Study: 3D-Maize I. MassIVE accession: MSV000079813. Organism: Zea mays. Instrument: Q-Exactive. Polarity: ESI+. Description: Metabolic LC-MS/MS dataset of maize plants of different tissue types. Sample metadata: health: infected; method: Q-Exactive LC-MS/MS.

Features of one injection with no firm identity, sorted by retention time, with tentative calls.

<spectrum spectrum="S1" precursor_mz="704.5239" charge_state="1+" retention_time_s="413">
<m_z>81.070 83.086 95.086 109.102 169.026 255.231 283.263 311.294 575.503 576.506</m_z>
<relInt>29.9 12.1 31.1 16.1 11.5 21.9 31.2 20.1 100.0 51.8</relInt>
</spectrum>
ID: Tentatively CCCCC=CCC=CCCCCCCCC(=O)OC(COC(=O)CCCCCCCCCCCCCCCC)COP(=O)(O)OC or a related isomer (C38H71O8P, [M+NH4]+). Class: Glycerophospholipids. Estimated probability 0.52.
Fragment ions: 575.503: C37H67O4+; 311.294: C20H39O2+; 283.263: C18H35O2+; 255.231: C16H31O2+; 169.026: C4H10O5P+; 109.102: C8H13+; 95.086: C7H11+; 83.086: C6H11+; 81.070: C6H9+
Ranked candidates for C38H71O8P [M+NH4]+: 30% CCCCCC=CCC=CCCCCCCCC(=O)OC(COC(=O)CCCCCCCCCCCCCCC)COP(=O)(O)OC; 4% CCCCC=CCC=CCCCCCCCC(=O)OC(COC(=O)CCCCCCCCCCCCCCCC)COP(=O)(O)OC; 66% something else

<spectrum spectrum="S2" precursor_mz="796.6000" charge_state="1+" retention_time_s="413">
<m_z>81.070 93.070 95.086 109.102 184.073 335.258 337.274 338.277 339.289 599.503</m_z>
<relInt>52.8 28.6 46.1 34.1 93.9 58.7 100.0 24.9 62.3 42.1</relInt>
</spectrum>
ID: Fragments with one fitting formula: 109.102 C8H13+, 95.086 C7H11+, 93.070 C7H9+, 81.070 C6H9+.

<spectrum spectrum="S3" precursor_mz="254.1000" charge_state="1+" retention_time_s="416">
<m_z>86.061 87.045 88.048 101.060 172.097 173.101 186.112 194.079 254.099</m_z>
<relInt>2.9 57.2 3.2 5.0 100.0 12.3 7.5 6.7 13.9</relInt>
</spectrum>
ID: Tentatively 2-[acetyl(2-acetyloxyethyl)amino]ethyl acetate, CC(=O)OCCN(CCOC(C)=O)C(C)=O (C10H17NO5, [M+Na]+). Class: Carboxylic acids and derivatives. Estimated probability 0.65.
Fragment ions: 254.099: C10H17NNaO5+ precursor; 194.079: C8H13NNaO3+ loss of C2H4O2; 186.112: C9H16NO3+ loss of CHNaO2; 172.097: C8H14NO3+ loss of C2H3NaO2; 101.060: C5H9O2+; 87.045: C4H7O2+
Ranked candidates for C10H17NO5 [M+Na]+: 65% 2-[acetyl(2-acetyloxyethyl)amino]ethyl acetate, CC(=O)OCCN(CCOC(C)=O)C(C)=O; 35% something else

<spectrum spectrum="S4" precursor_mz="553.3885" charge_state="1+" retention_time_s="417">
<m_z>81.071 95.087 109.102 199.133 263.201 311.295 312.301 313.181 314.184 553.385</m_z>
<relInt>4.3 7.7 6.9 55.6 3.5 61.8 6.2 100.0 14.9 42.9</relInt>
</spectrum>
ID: Ion formula probably C30H58NaO5S+. A better scan would help confirm this. Estimated probability 0.68.
Fragment ions: 553.385: C30H58NaO5S+ precursor; 313.181: C15H30NaO3S+; 311.295: C20H39O2+; 199.133: C11H19O3+; 81.071: C6H9+
Ranked candidates for C30H58O5S [M+Na]+: 24% Didodecyl 3,3'-sulphinylbispropionate, CCCCCCCCCCCCOC(=O)CC[S+]([O-])CCC(=O)OCCCCCCCCCCCC; 76% something else

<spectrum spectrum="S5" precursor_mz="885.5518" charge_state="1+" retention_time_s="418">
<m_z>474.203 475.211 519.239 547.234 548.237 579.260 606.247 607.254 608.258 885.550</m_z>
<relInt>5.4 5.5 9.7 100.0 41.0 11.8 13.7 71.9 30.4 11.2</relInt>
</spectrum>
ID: Likely formula C55H72N4O6 ([M+H]+, ion C55H73N4O6+). Class: Tetrapyrroles and derivatives. Estimated probability 0.89.
Fragment ions: 885.550: C55H73N4O6+ precursor; 607.254: C35H35N4O6+; 606.247: C35H34N4O6+•; 579.260: C34H35N4O5+; 547.234: C33H31N4O4+; 519.239: C32H31N4O3+; 474.203: C27H28N3O5+
Ranked candidates for C55H72N4O6 [M+H]+: 30% C=CC1=C(C)C2=NC1=CC1=NC(=C(CC)C1=CO)C=c1[nH]c3c(c1C)C(=O)C(C(=O)OC)C=3C1=NC(=C2)C(C)C1CCC(=O)OCC=C(C)CCCC(C)CCCC(C)CCCC(C)C; 7% C=CC1=C(C)C2=NC1=CC1=NC(=CC3=NC4=C(C5=NC(=C2)C(C)C5CCC(=O)OCC=C(C)CCCC(C)CCCC(C)CCCC(C)C)C(O)(C(=O)OC)C(=O)C4=C3C)C(CC)=C1C; 4% C=CC1=C2C=C3N=C(C=c4[nH]c5c(c4C)C(=O)C(C(=O)OC)C=5C4=NC(=CC(=N2)C1=CO)C(C)C4CCC(=O)OCC=C(C)CCCC(C)CCCC(C)CCCC(C)C)C(CC)=C3C; 59% something else

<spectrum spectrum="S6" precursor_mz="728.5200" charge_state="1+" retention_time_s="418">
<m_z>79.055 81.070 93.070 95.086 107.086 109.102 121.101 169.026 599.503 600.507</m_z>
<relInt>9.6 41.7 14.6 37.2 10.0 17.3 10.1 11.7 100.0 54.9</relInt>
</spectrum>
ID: Likely CCCCCC=CCC=CCCCCCCCC(=O)OCC(COP(=O)(O)OC)OC(=O)CCCCCCCC=CCC=CCCCCC or a close isomer (C40H71O8P, [M+NH4]+). Estimated probability 0.72.
Fragment ions: 599.503: C39H67O4+; 169.026: C4H10O5P+; 121.101: C9H13+; 109.102: C8H13+; 107.086: C8H11+; 95.086: C7H11+; 93.070: C7H9+; 81.070: C6H9+; 79.055: C6H7+
Ranked candidates for C40H71O8P [M+NH4]+: 72% CCCCCC=CCC=CCCCCCCCC(=O)OCC(COP(=O)(O)OC)OC(=O)CCCCCCCC=CCC=CCCCCC; 3% CCC=CCC=CCC=CCCCCCCCCCC(=O)OC(COC(=O)CCCCCCCC=CCCCCCC)COP(=O)(O)OC; 25% something else

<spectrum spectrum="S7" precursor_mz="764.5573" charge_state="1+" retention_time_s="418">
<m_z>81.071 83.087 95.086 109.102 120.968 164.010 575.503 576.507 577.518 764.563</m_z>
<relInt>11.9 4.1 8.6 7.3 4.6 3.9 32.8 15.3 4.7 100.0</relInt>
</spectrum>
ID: Fragments with one fitting formula: 109.102 C8H13+, 95.086 C7H11+, 81.071 C6H9+.

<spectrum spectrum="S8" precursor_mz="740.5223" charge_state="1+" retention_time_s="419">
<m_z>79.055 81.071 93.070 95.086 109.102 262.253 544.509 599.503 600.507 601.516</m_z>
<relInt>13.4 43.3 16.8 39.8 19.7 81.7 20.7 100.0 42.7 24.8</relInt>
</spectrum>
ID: Ion formula probably C41H75NO8P+. Class: Glycerophospholipids. A better scan would help confirm this. Estimated probability 0.89.
Fragment ions: 599.503: C39H67O4+; 544.509: C36H66NO2+; 262.253: C18H32N+; 109.102: C8H13+; 95.086: C7H11+; 93.070: C7H9+; 81.071: C6H9+; 79.055: C6H7+

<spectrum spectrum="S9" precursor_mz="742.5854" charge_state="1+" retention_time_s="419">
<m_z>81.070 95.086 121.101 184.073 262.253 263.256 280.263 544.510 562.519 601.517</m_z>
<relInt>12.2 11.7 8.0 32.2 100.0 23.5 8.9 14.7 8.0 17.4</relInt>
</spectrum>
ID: Fragments with one fitting formula: 121.101 C9H13+, 95.086 C7H11+, 81.070 C6H9+.

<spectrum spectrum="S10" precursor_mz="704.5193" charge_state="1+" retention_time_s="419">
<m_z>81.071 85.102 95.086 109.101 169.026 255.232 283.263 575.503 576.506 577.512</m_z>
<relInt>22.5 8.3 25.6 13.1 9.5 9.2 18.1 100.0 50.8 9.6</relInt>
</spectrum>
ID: Likely formula C38H71O8P ([M+NH4]+, ion C38H75NO8P+). Class: Glycerophospholipids. Estimated probability 0.95.
Fragment ions: 575.503: C37H67O4+; 283.263: C18H35O2+; 255.232: C16H31O2+; 169.026: C4H10O5P+; 109.101: C8H13+; 95.086: C7H11+; 85.102: C6H13+; 81.071: C6H9+
Ranked candidates for C38H71O8P [M+NH4]+: 30% CCCCCC=CCC=CCCCCCCCC(=O)OC(COC(=O)CCCCCCCCCCCCCCC)COP(=O)(O)OC; 4% CCCCCC=CCC=CCCCCCCCC(=O)OCC(COP(=O)(O)OC)OC(=O)CCCCCCCCCCCCCCC (in silico); 66% something else

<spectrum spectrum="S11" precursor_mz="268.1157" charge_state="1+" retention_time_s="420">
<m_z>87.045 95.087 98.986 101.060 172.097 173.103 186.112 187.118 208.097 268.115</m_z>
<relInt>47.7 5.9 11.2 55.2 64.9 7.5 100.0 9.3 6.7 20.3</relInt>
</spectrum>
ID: Likely formula C11H19NO5 ([M+Na]+, ion C11H19NNaO5+). Class: Carboxylic acids and derivatives. Another ion of the same compound would help confirm this. Estimated probability 0.82.
Fragment ions: 268.115: C11H19NNaO5+ precursor; 208.097: C11H14NO3+ loss of H5NaO2; 186.112: C9H16NO3+ loss of C2H3NaO2; 172.097: C8H14NO3+ loss of C3H5NaO2; 101.060: C5H9O2+; 95.087: C7H11+; 87.045: C4H7O2+

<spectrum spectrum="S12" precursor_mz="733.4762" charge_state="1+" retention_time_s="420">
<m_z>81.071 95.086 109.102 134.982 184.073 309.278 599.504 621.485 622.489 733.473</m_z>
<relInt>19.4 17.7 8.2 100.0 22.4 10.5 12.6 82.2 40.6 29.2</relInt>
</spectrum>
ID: Tentatively CCCCCC=CCC=CCCCCCCCC(=O)OCC(COP(=O)(O)OC)OC(=O)CCCCCCCC=CCC=CCCCCC or a related isomer (C40H71O8P, [M+Na]+). A better scan would help confirm this. Estimated probability 0.58.
Fragment ions: 733.473: C40H71NaO8P+ precursor; 309.278: C20H37O2+; 184.073: C9H12O4+•; 134.982: CH5NaO4P+; 109.102: C8H13+; 95.086: C7H11+; 81.071: C6H9+
Ranked candidates for C40H71O8P [M+Na]+: 58% CCCCCC=CCC=CCCCCCCCC(=O)OCC(COP(=O)(O)OC)OC(=O)CCCCCCCC=CCC=CCCCCC; 3% CCC=CCC=CCC=CCCCCCCCCCC(=O)OC(COC(=O)CCCCCCCC=CCCCCCC)COP(=O)(O)OC; 39% something else

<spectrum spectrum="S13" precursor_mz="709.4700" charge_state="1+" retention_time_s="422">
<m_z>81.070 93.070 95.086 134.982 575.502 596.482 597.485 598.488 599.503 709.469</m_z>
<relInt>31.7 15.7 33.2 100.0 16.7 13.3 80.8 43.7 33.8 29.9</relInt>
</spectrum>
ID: Fragments with one fitting formula: 95.086 C7H11+, 93.070 C7H9+, 81.070 C6H9+.

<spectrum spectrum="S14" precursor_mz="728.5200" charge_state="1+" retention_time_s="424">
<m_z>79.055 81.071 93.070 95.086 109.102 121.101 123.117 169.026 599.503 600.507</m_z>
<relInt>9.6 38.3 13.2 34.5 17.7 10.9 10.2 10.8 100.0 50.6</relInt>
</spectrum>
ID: Likely CCCCCC=CCC=CCCCCCCCC(=O)OCC(COP(=O)(O)OC)OC(=O)CCCCCCCC=CCC=CCCCCC or a close isomer (C40H71O8P, [M+NH4]+). Estimated probability 0.72.
Fragment ions: 599.503: C39H67O4+; 169.026: C4H10O5P+; 123.117: C9H15+; 121.101: C9H13+; 109.102: C8H13+; 95.086: C7H11+; 93.070: C7H9+; 81.071: C6H9+; 79.055: C6H7+
Ranked candidates for C40H71O8P [M+NH4]+: 72% CCCCCC=CCC=CCCCCCCCC(=O)OCC(COP(=O)(O)OC)OC(=O)CCCCCCCC=CCC=CCCCCC; 3% CCC=CCC=CCC=CCCCCCCCCCC(=O)OC(COC(=O)CCCCCCCC=CCCCCCC)COP(=O)(O)OC; 25% something else

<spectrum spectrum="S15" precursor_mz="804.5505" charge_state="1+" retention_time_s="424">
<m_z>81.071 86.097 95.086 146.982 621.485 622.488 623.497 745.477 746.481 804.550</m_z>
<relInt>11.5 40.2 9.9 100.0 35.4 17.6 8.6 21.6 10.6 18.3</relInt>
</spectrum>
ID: A weak lead: PC 36:4, C44H80NO8P, [M+Na]+. Estimated probability 0.60.
Fragment ions: 804.550: C44H80NNaO8P+ precursor; 745.477: C41H71NaO8P+ loss of C3H9N; 146.982: C2H5NaO4P+; 95.086: C7H11+; 86.097: C5H12N+; 81.071: C6H9+
